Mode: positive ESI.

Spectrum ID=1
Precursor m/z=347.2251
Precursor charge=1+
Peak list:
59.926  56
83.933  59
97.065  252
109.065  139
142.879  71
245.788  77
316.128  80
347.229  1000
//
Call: Small ions: 109.065 C7H9O+, 97.065 C6H9O+. tR 4.1 min.

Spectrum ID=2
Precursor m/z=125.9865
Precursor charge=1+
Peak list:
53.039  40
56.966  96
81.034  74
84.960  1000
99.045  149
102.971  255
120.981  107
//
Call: Probably not a sample metabolite as such: calcium adduct ion, CaC3H4NO2+. tR 4.4 min.

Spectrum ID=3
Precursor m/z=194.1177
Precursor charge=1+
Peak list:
58.066  210 <C3H8N+>
59.074  12
64.978  16
84.960  28
107.050  38 <C7H7O+ (loss of C4H9NO)>
111.969  13
124.125  13
135.044  571 <C8H7O2+ (loss of C3H9N)>
136.047  29
194.118  1000 <C11H16NO2+ (precursor)>
//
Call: Tentatively (4-carboxyphenyl)methyl-trimethylazanium, C[N+](C)(C)Cc1ccc(C(=O)O)cc1 (C11H16NO2, [M]+). tR 4.4 min.
Possible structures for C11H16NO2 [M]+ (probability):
(4-carboxyphenyl)methyl-trimethylazanium, C[N+](C)(C)Cc1ccc(C(=O)O)cc1 (58%)
(3-carboxyphenyl)methyl-trimethylazanium, C[N+](C)(C)Cc1cccc(C(=O)O)c1 (6%)
not listed (36%)

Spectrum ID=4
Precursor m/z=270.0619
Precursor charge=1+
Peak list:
53.000  47
60.897  49
73.068  48
135.003  57
186.022  69
252.051  799 <C12H14NOS2+ (loss of H2O)>
253.052  94
255.039  433 <C11H13NO2S2+•>
270.061  1000 <C12H16NO2S2+ (precursor)>
//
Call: Best ion formula, uncertain: C12H16NO2S2+. tR 4.9 min.

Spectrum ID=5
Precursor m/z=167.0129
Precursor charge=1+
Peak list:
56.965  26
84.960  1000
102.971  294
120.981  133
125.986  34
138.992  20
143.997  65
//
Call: Likely inorganic or metal-containing ion. tR 4.0 min.

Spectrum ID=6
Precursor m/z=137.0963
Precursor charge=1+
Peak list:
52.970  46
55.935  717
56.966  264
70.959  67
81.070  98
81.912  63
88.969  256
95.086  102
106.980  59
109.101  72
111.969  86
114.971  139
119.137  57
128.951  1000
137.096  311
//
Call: Best ion formula, uncertain: C9H13O+. Some main peaks are unassigned, so the spectrum may be mixed. tR 4.6 min.

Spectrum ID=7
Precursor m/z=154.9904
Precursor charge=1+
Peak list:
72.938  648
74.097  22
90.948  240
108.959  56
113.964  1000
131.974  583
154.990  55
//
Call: Likely inorganic or metal-containing ion. tR 4.9 min.

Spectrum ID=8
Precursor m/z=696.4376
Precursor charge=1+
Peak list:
87.045  151 <C4H7O2+>
89.060  1000 <C4H9O2+ (*CCOCCO)>
90.064  34
107.071  37
131.071  55 <C6H11O3+>
133.086  594 <C6H13O3+ (*CCOCCOCCO)>
177.113  112 <C8H17O4+ (*CCOCCOCCOCCO)>
188.036  33
218.217  31
423.829  35
541.287  29
//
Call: [M+NH4]+ of C30H62O16, probably HO-PEG15-OH, OCCOCCOCCOCCOCCOCCOCCOCCOCCOCCOCCOCCOCCOCCOCCO. Likely class: Organooxygen compounds. tR 3.2 min.
Possible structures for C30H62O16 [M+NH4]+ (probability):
HO-PEG15-OH, OCCOCCOCCOCCOCCOCCOCCOCCOCCOCCOCCOCCOCCOCCOCCO (89%)
not listed (11%)

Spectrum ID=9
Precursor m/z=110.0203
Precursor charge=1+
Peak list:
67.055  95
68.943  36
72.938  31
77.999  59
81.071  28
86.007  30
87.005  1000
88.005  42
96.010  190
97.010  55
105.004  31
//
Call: Probably not a sample metabolite as such: magnesium adduct ion, MgC2H4N3O+. A better scan would help confirm this. tR 3.9 min.

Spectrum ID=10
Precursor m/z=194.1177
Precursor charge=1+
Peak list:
58.066  217 <C3H8N+>
84.960  29
107.050  39 <C7H7O+ (loss of C4H9NO)>
135.044  594 <C8H7O2+ (loss of C3H9N)>
136.047  24
194.118  1000 <C11H16NO2+ (precursor)>
//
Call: Tentatively (4-carboxyphenyl)methyl-trimethylazanium, C[N+](C)(C)Cc1ccc(C(=O)O)cc1 (C11H16NO2, [M]+). tR 3.1 min.
Possible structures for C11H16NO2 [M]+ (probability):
(4-carboxyphenyl)methyl-trimethylazanium, C[N+](C)(C)Cc1ccc(C(=O)O)cc1 (58%)
(3-carboxyphenyl)methyl-trimethylazanium, C[N+](C)(C)Cc1cccc(C(=O)O)c1 (6%)
not listed (36%)

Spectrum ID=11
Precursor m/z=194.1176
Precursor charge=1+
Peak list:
58.066  176 <C3H8N+>
59.069  11
79.018  12
84.960  29
89.060  11
91.902  19
107.049  35 <C7H7O+ (loss of C4H9NO)>
129.980  18
135.044  518 <C8H7O2+ (loss of C3H9N)>
136.048  20
194.118  1000 <C11H16NO2+ (precursor)>
//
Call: Tentatively (4-carboxyphenyl)methyl-trimethylazanium, C[N+](C)(C)Cc1ccc(C(=O)O)cc1 (C11H16NO2, [M]+). tR 3.9 min.
Possible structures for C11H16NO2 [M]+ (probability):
(4-carboxyphenyl)methyl-trimethylazanium, C[N+](C)(C)Cc1ccc(C(=O)O)cc1 (57%)
(3-carboxyphenyl)methyl-trimethylazanium, C[N+](C)(C)Cc1cccc(C(=O)O)c1 (6%)
not listed (37%)

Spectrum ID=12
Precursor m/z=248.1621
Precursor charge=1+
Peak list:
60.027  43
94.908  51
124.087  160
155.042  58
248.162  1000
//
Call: Best ion formula, uncertain: C13H23NNaO2+. This ion alone may not settle the call. tR 4.4 min.

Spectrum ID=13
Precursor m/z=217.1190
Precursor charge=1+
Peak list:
70.066  1000 <C4H8N+>
108.103  43
123.024  57
157.026  104
171.115  60
217.122  84
//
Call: Best ion formula, uncertain: C9H17N2O4+. A better scan would help confirm this. tR 4.6 min.
Possible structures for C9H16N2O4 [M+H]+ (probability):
prolylthreonine, CC(O)C(NC(=O)C1CCCN1)C(=O)O (32%)
not listed (68%)

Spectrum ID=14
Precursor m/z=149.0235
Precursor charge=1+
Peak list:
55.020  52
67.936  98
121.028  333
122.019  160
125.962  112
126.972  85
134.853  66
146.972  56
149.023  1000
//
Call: Best ion formula, uncertain: C8H5O3+. tR 4.5 min.

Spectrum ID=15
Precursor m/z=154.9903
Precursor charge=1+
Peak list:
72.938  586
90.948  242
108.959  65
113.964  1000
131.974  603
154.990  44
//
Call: Likely inorganic or metal-containing ion. tR 4.4 min.

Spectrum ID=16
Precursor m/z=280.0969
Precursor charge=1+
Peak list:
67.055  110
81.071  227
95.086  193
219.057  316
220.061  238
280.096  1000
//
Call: Best ion formula, uncertain: C18H16OP+. What was isolated is the M+1 isotope of that ion. tR 4.8 min.

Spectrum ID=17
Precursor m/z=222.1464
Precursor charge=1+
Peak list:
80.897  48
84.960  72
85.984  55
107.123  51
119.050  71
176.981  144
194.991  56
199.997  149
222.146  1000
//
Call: Ion formula C11H21NNaO2+; adduct and structure open. This ion alone may not settle the call. tR 3.8 min.

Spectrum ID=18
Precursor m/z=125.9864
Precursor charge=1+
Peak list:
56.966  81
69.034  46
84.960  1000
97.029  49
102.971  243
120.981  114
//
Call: Probably not a sample metabolite as such: calcium adduct ion, CaC3H4NO2+. tR 3.9 min.

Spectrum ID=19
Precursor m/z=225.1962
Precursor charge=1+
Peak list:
83.087  111 <C6H11+ (*C1CCCCC1)>
92.059  49
100.113  541 <C6H14N+ (*NC1CCCCC1)>
106.044  51
136.998  61
143.118  153 <C7H15N2O+ (*NC(=O)NC1CCCCC1)>
193.928  55
225.196  1000 <C13H25N2O+ (precursor)>
//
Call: [M+H]+ of C13H24N2O, probably Dicyclohexylurea, O=C(NC1CCCCC1)NC1CCCCC1. Likely class: Organic carbonic acids and derivatives. A better scan would help confirm this. tR 4.8 min.
Possible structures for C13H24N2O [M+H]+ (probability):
Dicyclohexylurea, O=C(NC1CCCCC1)NC1CCCCC1 (83%)
not listed (17%)

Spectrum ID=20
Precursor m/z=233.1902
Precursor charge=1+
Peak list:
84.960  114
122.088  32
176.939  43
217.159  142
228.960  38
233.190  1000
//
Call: Best ion formula, uncertain: C16H25O+. tR 4.2 min.

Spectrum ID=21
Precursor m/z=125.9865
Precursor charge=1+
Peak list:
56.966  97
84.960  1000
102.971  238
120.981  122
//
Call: Probably not a sample metabolite as such: calcium adduct ion, CaC3H4NO2+. tR 3.2 min.

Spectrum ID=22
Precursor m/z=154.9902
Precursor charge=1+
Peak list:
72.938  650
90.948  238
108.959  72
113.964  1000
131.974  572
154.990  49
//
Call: Likely inorganic or metal-containing ion. tR 3.9 min.

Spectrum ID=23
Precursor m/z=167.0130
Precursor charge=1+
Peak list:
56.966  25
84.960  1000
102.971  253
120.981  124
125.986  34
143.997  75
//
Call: Likely inorganic or metal-containing ion. tR 4.5 min.

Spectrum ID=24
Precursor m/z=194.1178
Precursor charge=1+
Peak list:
58.066  202 <C3H8N+>
59.074  16
64.978  13
79.987  12
84.960  13
107.050  38 <C7H7O+ (loss of C4H9NO)>
111.968  18
116.968  14
129.979  24
135.044  580 <C8H7O2+ (loss of C3H9N)>
136.048  13
148.977  22
194.118  1000 <C11H16NO2+ (precursor)>
//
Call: Tentatively (4-carboxyphenyl)methyl-trimethylazanium, C[N+](C)(C)Cc1ccc(C(=O)O)cc1 (C11H16NO2, [M]+). tR 4.9 min.
Possible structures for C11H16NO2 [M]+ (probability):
(4-carboxyphenyl)methyl-trimethylazanium, C[N+](C)(C)Cc1ccc(C(=O)O)cc1 (58%)
(3-carboxyphenyl)methyl-trimethylazanium, C[N+](C)(C)Cc1cccc(C(=O)O)c1 (6%)
not listed (36%)

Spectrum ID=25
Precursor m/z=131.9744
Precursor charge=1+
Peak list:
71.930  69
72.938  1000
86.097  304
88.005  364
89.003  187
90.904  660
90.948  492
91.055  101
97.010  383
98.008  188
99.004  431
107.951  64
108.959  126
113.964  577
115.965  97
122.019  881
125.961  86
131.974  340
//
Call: Likely inorganic or metal-containing ion. tR 4.7 min.

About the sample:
Organism: Rattus norvegicus
Acquired on: Q Exactive
Material: blood plasma
Method: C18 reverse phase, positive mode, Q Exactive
Time: time point 4
Strain: Sprague Dawley
Extract: methanol-water methanol-water (4:1)
Sleep: sleep deprivation
Latitude and longitude as deposited: 42.06 N, 87.67 W
Treatment: prebiotic diet (GOS and polydextrose)
Study: ONR Primary - Stool and Plasma
